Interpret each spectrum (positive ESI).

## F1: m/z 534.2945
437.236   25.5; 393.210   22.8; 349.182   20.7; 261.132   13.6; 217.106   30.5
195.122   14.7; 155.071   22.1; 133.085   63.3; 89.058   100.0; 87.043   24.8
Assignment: No confident formula. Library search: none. RT 2.7 min.

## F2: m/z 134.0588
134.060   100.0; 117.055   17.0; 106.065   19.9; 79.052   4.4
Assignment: Ion C8H8NO+, likely [M+H]+ of C8H7NO; structure open. RT 2.4 min.

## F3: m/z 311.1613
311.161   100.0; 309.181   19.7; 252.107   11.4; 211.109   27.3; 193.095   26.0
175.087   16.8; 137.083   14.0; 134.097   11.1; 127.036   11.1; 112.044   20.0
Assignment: No confident formula. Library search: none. RT 2.3 min.

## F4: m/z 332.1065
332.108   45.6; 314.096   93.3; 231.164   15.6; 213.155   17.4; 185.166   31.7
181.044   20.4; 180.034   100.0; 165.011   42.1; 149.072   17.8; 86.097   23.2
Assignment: Ion formula probably C16H18N3O3S+. RT 2.4 min.

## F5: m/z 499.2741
499.274   30.7 [C22H43O12+ (precursor)]; 305.163   19.6; 195.126   16.7; 177.112   28.4 [C8H17O4+]; 155.071   33.2
136.077   16.2; 133.085   73.6 [C6H13O3+]; 111.043   37.2 [C6H7O2+]; 99.044   29.9 [C5H7O2+]; 89.059   100.0 [C4H9O2+]
Assignment: Ion C22H43O12+, likely [M+H]+ of C22H42O12; structure open. Confidence 0.78. RT 2.5 min.
Chance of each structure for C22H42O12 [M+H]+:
- OCCOCCOCCOCCOC1COC2C(OCCOCCOCCOCCO)COC12: 19%
- O=C(CCCCC(=O)OCCOCCOCCOCCO)OCCOCCOCCOCCO: 17%
- not listed: 64%

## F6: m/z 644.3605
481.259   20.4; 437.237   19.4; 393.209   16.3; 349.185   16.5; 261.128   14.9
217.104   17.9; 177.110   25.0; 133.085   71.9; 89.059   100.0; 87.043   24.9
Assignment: By mass alone: 89.059 C4H9O2+, 87.043 C4H7O2+. No confident formula. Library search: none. RT 2.7 min.

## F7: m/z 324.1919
322.153   4.2; 322.127   5.4; 320.787   4.1; 283.132   4.2; 183.086   18.7
182.081   100.0 [C9H12NO3+]; 181.096   7.1 [C9H13N2O2+]; 164.070   79.9 [C9H10NO2+]; 136.075   25.4 [C8H10NO+]; 126.090   4.0
Assignment: Ion formula probably C16H26N3O4+. Confidence 0.76. RT 2.2 min.

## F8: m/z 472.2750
456.251   19.5; 455.247   100.0 [C20H39O11+ (NH3 lost)]; 217.110   9.6; 199.094   9.4; 175.096   13.2 [C8H15O4+]
155.069   11.6 [C8H11O3+]; 133.086   27.8 [C6H13O3+]; 99.043   19.1 [C5H7O2+]; 89.059   14.7 [C4H9O2+]; 87.043   13.4 [C4H7O2+]
Assignment: Ion C20H42NO11+, likely [M+NH4]+ of C20H38O11; structure open. This scan alone may not settle the call. Confidence 0.88. RT 2.4 min.

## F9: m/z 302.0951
302.095   100.0 [C15H16N3O2S+ (precursor)]; 300.161   4.9; 264.765   4.7; 261.171   4.7; 260.887   4.4
168.048   32.2 [C8H10NOS+]; 137.083   7.3 [C8H11NO+•]; 136.076   20.7 [C8H10NO+]; 136.053   5.1 [C3H10N3OS+]; 114.091   4.4
Assignment: Ion formula probably C15H16N3O2S+. Confidence 0.55. RT 1.6 min.
Chance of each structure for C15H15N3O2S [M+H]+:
- Cc1c[nH]c(CSc2nc3ccc(O)cc3[nH]2)c(C)c1=O: 39%
- not listed: 61%

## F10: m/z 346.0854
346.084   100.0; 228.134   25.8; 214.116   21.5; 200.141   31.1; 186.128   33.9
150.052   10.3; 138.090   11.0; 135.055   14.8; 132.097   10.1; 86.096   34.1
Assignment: Composition C16H16N3O4S+; not identified further. This scan alone may not settle the call. RT 2.2 min.

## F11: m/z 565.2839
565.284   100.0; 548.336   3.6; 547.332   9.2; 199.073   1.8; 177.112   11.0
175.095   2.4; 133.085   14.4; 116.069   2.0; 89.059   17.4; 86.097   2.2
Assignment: By mass alone: 89.059 C4H9O2+, 86.097 C5H12N+. No confident formula. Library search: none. RT 2.5 min.

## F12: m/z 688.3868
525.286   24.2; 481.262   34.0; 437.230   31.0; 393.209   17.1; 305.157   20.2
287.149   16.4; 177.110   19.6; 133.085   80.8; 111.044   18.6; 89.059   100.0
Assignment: By mass alone: 89.059 C4H9O2+. No confident formula. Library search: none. RT 2.8 min.

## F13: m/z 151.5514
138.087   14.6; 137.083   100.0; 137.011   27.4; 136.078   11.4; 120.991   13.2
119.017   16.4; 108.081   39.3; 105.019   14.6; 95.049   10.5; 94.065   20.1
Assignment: No confident formula. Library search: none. RT 1.9 min.

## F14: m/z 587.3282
587.328   71.1 [C26H51O14+ (precursor)]; 585.290   43.0; 305.156   27.0; 177.113   50.2; 173.083   27.3
155.070   41.3 [C8H11O3+]; 133.085   88.8 [C6H13O3+]; 99.044   46.3 [C5H7O2+]; 89.059   100.0 [C4H9O2+]; 87.043   60.8 [C4H7O2+]
Assignment: Ion formula probably C26H51O14+. Confidence 0.65. RT 2.6 min.
Chance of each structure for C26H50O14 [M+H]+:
- OCCOCCOCCOCCOCCOC1COC2C(OCCOCCOCCOCCOCCO)COC12 (in silico): 8%
- O=C(CCCCC(=O)OCCOCCOCCOCCOCCO)OCCOCCOCCOCCOCCO (in silico): 5%
- not listed: 87%

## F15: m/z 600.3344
525.288   13.3; 481.263   21.3 [C22H41O11+]; 437.235   19.6 [C20H37O10+]; 393.207   15.7; 305.159   13.7 [C14H25O7+]
261.129   13.0; 177.113   21.2 [C11H15NO+•]; 133.085   64.6; 89.059   100.0 [C4H9O2+]; 87.043   22.1 [C4H7O2+]
Assignment: Ion formula probably C30H50NO11+. The call may need more than this one scan. Confidence 0.60. RT 2.7 min.

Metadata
Organism or sample type: Homo sapiens
MS platform: maXis
Study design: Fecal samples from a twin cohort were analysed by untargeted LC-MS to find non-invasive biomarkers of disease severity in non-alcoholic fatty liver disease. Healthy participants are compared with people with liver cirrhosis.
This injection: extract: methanol-water (1:1); clinical group: healthy; method: reverse phase C18, ESI positive, maXis II; material: feces
Study: twin study
